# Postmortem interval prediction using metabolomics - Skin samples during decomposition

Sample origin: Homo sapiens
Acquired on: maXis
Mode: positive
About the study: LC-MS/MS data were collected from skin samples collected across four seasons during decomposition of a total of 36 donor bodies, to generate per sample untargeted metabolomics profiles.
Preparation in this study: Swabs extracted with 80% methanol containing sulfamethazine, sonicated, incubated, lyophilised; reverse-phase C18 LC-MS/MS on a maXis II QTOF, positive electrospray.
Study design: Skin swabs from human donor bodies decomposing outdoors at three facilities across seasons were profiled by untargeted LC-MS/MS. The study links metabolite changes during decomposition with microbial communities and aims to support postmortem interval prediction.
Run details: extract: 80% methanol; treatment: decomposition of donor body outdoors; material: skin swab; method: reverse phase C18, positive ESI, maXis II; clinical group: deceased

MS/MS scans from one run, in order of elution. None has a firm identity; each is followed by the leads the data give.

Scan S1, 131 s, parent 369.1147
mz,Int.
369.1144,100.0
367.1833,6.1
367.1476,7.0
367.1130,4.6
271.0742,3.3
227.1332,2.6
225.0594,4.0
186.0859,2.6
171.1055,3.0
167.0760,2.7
Tentative composition C15H22NaO9+. This ion alone may not settle the call.

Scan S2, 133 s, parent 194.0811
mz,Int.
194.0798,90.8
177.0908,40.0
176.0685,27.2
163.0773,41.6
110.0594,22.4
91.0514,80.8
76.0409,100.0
The ion is C10H12NO3+. This scan alone may not settle the call.

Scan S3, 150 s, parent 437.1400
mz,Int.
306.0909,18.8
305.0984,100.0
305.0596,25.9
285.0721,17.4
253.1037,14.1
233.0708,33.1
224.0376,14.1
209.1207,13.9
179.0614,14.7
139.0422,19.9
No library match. Candidate ion formulas, none certain: C16H25N2O12+, score 0.10. Precursor loses C5H8O4 to 305.0984.

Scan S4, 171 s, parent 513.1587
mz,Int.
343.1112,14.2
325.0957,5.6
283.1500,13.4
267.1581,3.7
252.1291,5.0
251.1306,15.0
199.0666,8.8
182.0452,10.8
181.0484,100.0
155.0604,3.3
C23H29O13+; most likely C23H28O13 as [M+H]+. No structure assigned. This scan alone may not settle the call. Estimated probability 0.85.
Candidates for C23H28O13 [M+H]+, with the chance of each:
- COc1cc(C(=O)OCC2OC(Oc3cc(O)c(OC)c(OC)c3)C(O)C(O)C2O)cc(OC)c1O 0.24
- COc1cc(O)cc(OC)c1OC1OC(COC(=O)c2c(OC)cc(O)cc2OC)C(O)C(O)C1O 0.09
- COc1cc(C(=O)OCC2OC(Oc3c(OC)cc(O)cc3OC)C(O)C(O)C2O)cc(OC)c1O 0.07
- not listed 0.60
Assigned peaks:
- 181.0484 C9H9O4+
- 251.1306 C14H19O4+

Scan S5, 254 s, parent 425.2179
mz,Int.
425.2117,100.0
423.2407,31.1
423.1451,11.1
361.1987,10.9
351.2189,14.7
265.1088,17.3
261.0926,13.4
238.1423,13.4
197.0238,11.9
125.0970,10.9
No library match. No formula scored well. Precursor loses C2H2O3 to 351.2189.

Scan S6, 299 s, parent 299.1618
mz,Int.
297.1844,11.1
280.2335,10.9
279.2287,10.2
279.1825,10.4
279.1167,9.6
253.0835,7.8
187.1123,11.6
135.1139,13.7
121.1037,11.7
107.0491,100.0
C19H23O3+; most likely C19H22O3 as [M+H]+. No structure assigned. This scan alone may not settle the call. Estimated probability 0.73.
Assigned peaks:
- 107.0491 C7H7O+ (C12H16O2 lost)
- 187.1123 C13H15O+ (C6H8O2 lost)

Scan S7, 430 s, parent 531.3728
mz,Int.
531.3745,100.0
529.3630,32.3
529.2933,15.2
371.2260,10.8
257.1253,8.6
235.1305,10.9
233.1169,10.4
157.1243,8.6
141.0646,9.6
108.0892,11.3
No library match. No formula scored well.

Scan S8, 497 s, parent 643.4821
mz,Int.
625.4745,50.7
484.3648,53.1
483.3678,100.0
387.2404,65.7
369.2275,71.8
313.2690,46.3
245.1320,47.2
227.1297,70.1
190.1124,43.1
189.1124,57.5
Tentative composition C36H67O9+.
Assigned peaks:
- 189.1124 C9H17O4+
- 227.1297 C12H19O4+
- 245.1320 C19H17+
- 369.2275 C20H33O6+
- 387.2404 C20H35O7+
- 483.3678 C28H51O6+ (C8H16O3 lost)
- 625.4745 C36H65O8+ (H2O lost)

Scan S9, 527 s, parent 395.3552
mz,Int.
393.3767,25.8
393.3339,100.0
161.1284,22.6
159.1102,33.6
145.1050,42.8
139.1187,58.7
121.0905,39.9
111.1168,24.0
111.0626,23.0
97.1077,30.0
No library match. No formula scored well. Small ions: 111.1168 C8H15+.

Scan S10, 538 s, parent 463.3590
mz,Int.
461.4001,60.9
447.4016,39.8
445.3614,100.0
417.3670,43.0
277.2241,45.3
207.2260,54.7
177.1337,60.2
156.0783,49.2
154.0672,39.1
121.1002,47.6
Tentative composition C30H48NaO2+. This ion alone may not settle the call. Some main peaks are unassigned, so the spectrum may be mixed.
